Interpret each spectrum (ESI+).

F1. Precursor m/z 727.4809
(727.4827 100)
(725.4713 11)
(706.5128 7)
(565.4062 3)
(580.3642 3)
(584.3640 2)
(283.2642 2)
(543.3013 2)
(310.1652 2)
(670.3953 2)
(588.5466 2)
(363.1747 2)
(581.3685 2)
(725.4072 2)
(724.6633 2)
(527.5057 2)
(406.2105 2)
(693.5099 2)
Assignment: Ion formula probably C45H69NaO4P+. Another ion of the same compound would help confirm this. RT 657 s.

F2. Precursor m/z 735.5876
(391.2618 100) "C27H35O2+"
(521.3913 63)
(735.5800 32) "C43H79N2O7+ precursor"
(409.2682 30) "C22H37N2O5+"
(522.4003 28) "C30H54N2O5+•"
(279.1332 21) "C14H19N2O4+"
(392.2585 16) "C26H34NO2+"
(651.5278 11) "C38H71N2O6+"
(257.2317 11)
(623.4622 10) "C35H63N2O7+"
(539.4042 10) "C30H55N2O6+"
(251.1370 7)
(393.2525 7) "C25H33N2O2+"
(733.4509 6)
(497.2681 6)
(381.2884 5) "C25H37N2O+"
(623.4188 5)
(493.4030 5)
Assignment: Ion formula probably C43H79N2O7+. RT 660 s.

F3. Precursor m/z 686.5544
(239.0547 100) "C11H11O6+"
(577.3680 77)
(241.0694 48) "C11H13O6+"
(221.0460 36)
(686.5490 29) "C39H76NO8+ precursor"
(295.1156 23)
(195.0653 23) "C10H11O4+"
(240.0587 19)
(373.2832 17)
(578.3745 14)
(193.0490 10) "C10H9O4+"
(223.0609 10) "C11H11O5+"
(684.6528 9)
(242.0719 8)
(465.2442 8)
(313.1274 8) "C15H21O7+"
(211.0574 7)
(683.4279 6)
Assignment: Ion formula probably C39H76NO8+. This scan alone may not settle the call. RT 663 s.

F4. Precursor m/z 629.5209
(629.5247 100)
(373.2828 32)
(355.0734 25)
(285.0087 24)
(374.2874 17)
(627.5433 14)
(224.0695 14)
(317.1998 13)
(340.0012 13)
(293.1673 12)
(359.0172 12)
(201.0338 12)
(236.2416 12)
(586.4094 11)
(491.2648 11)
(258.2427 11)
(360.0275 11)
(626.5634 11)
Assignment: Ion formula probably C37H70N2NaO4+. Another ion of the same compound would help confirm this. RT 674 s.

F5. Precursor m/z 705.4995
(579.3569 100) "C36H52O4P+"
(705.4995 92) "C45H70O4P+ precursor"
(453.2172 81) "C27H34O4P+"
(580.3597 46)
(454.2221 21)
(327.0800 19)
(322.1699 9)
(581.3647 9)
(356.0674 8)
(350.1591 7)
(190.1229 5)
(225.0415 5)
(245.1183 4)
(434.2862 4)
Assignment: Ion formula probably C45H70O4P+. RT 676 s.
Structure candidates for C45H69O4P [M+H]+, most likely first: tris(4-nonylphenyl) phosphate, CCCCCCCCCc1ccc(OP(=O)(Oc2ccc(CCCCCCCCC)cc2)Oc2ccc(CCCCCCCCC)cc2)cc1: 9%; tris(2-nonylphenyl) phosphate, CCCCCCCCCc1ccccc1OP(=O)(Oc1ccccc1CCCCCCCCC)Oc1ccccc1CCCCCCCCC: 8%; tris[2-(7-methyloctyl)phenyl] phosphate, CC(C)CCCCCCc1ccccc1OP(=O)(Oc1ccccc1CCCCCCC(C)C)Oc1ccccc1CCCCCCC(C)C: 4%; none of these: 79%

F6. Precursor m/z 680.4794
(551.3255 100) "C34H48O4P+"
(495.2632 80) "C30H40O4P+"
(607.3907 59) "C38H56O4P+"
(552.3310 46)
(608.3906 22)
(663.4487 19)
(496.2678 17)
(553.3323 12)
(439.2046 10) "C26H32O4P+"
(609.3956 9)
(664.4550 5)
Assignment: [M+NH4]+ of C42H63O4P, probably Tris(2,4-di-tert-butylphenyl)phosphate, CC(C)(C)c1ccc(OP(=O)(Oc2ccc(C(C)(C)C)cc2C(C)(C)C)Oc2ccc(C(C)(C)C)cc2C(C)(C)C)c(C(C)(C)C)c1. Class: Organic phosphoric acids and derivatives. RT 678 s.
Structure candidates for C42H63O4P [M+NH4]+, most likely first: Tris(2,4-di-tert-butylphenyl)phosphate, CC(C)(C)c1ccc(OP(=O)(Oc2ccc(C(C)(C)C)cc2C(C)(C)C)Oc2ccc(C(C)(C)C)cc2C(C)(C)C)c(C(C)(C)C)c1: 79%; none of these: 21%

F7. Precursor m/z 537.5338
(282.2781 100) "C18H36NO+"
(283.2819 20)
(281.2971 11)
(299.3063 10) "C18H39N2O+"
Assignment: Ion C34H69N2O2+, likely [M+H]+ of C34H68N2O2; structure open. This scan alone may not settle the call. RT 682 s.
Structure candidates for C34H68N2O2 [M+H]+, most likely first: N-[2-(hexadecanoylamino)ethyl]hexadecanamide, CCCCCCCCCCCCCCCC(=O)NCCNC(=O)CCCCCCCCCCCCCCC: 45%; none of these: 55%

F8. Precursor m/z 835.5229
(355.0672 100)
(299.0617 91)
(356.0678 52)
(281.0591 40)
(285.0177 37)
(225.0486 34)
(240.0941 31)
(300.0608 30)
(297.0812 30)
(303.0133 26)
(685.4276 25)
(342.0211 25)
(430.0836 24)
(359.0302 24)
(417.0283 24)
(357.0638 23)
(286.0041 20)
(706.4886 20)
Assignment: Reads as siloxane background ion. This scan alone may not settle the call. RT 682 s.

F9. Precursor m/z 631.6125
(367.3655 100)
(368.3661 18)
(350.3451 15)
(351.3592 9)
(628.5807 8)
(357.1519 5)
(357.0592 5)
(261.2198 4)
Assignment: Ion formula probably C41H79N2O2+. This scan alone may not settle the call. RT 685 s.

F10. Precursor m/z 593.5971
(310.3101 100) "C20H40NO+"
(311.3107 23)
(309.3234 20)
(327.3343 16)
(282.2849 6)
Assignment: Ion C38H77N2O2+, likely [M+H]+ of C38H76N2O2; structure open. This scan alone may not settle the call. RT 692 s.
Structure candidates for C38H76N2O2 [M+H]+, most likely first: CCCCCCCCCCCCCCCCCC(=O)NCCNC(=O)CCCCCCCCCCCCCCCCC: 41%; CC(C)CCCCCCCCCCCCCCC(=O)NCCNC(=O)CCCCCCCCCCCCCCC(C)C: 7%; none of these: 52%

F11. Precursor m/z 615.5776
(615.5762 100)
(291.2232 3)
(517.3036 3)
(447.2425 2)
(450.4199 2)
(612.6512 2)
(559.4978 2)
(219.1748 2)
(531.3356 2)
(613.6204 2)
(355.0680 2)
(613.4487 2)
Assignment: Ion formula probably C38H76N2NaO2+. Another ion of the same compound would help confirm this. RT 692 s.

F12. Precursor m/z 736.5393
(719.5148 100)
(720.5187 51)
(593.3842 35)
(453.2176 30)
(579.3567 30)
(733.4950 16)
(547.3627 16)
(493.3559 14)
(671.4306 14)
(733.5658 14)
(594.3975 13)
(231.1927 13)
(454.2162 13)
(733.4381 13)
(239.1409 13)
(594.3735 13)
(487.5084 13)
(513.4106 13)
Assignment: Neutral losses: NH3 to 719.5148. Ranked ion formulas (unconfirmed): C48H70N3O3+ (score 0.68, explains 62%). Assuming C48H70N3O3+: main product ions: 719.5148 C48H67N2O3+, 579.3567 C38H47N2O3+, 513.4106 C37H53O+, 493.3559 C35H45N2+, 453.2176 C29H29N2O3+. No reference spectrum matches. RT 696 s.

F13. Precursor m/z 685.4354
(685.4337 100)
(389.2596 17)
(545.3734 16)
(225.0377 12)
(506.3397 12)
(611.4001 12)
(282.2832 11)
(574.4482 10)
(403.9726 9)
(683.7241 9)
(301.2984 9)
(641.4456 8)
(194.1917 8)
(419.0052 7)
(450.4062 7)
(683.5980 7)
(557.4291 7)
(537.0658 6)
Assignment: Ion formula probably C42H63NaO4P+. Another ion of the same compound would help confirm this. RT 697 s.

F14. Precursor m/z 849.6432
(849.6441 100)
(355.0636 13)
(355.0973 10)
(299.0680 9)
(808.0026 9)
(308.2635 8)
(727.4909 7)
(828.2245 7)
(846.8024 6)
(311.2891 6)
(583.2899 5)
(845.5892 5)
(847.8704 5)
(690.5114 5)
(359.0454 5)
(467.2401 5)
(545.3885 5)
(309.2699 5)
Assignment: Ion formula probably C48H90NaO10+. Another ion of the same compound would help confirm this. RT 701 s.

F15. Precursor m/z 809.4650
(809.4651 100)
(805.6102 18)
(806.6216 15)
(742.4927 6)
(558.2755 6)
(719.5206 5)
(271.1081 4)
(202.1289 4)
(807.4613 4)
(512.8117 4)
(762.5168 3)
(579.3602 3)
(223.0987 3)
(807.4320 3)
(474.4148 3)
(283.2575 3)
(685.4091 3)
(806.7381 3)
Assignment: Ion formula probably C41H70NaO14+. This scan alone may not settle the call. RT 707 s.

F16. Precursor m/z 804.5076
(683.4181 100) "C33H63O14+"
(787.4886 76)
(684.4247 70) "C40H60O9+•"
(283.2633 42) "C18H35O2+"
(788.4783 32) "C40H70NO14+"
(311.2944 30) "C20H39O2+"
(801.6340 29)
(685.4344 28) "C33H65O14+"
(741.4896 26)
(558.2845 25)
(709.4290 20)
(307.2657 17)
(778.4166 16)
(801.8059 16)
(802.6298 15)
(789.4887 15) "C40H71NO14+•"
(584.3008 15)
(750.5046 15)
Assignment: Ion formula probably C41H74NO14+. Another ion of the same compound would help confirm this. RT 708 s.

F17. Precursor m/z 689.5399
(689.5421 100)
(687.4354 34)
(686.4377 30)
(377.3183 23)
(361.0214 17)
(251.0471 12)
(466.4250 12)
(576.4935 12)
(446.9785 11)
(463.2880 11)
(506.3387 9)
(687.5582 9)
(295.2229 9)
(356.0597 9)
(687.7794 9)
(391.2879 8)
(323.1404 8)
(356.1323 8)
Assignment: Ion formula probably C39H74N2NaO6+. Another ion of the same compound would help confirm this. RT 720 s.

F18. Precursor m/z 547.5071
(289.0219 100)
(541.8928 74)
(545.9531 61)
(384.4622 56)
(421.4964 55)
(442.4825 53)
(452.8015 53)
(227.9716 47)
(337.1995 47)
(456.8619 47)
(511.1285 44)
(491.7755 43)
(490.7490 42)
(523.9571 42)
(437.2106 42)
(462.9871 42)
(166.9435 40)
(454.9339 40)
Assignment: Reads as inorganic or metal-containing ion. RT 746 s.

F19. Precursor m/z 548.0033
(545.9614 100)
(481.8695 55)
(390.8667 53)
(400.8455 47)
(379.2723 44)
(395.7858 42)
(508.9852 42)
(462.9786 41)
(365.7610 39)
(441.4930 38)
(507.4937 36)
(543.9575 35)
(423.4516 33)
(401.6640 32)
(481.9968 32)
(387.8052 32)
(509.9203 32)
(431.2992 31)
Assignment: Reads as inorganic or metal-containing ion. RT 747 s.

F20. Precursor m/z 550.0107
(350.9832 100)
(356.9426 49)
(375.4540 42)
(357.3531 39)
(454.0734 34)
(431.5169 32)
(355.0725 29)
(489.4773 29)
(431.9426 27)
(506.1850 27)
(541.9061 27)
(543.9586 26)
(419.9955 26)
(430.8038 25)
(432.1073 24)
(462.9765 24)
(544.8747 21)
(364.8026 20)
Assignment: Reads as inorganic or metal-containing ion. RT 770 s.

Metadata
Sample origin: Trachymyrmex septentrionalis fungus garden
Acquired on: maXis
Study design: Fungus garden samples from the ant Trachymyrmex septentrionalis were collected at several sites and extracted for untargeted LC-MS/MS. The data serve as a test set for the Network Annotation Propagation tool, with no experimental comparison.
Material: fungus garden
Method: C18 reversed phase, ESI, maXis Q-TOF
Extract: dichloromethane/methanol
Title: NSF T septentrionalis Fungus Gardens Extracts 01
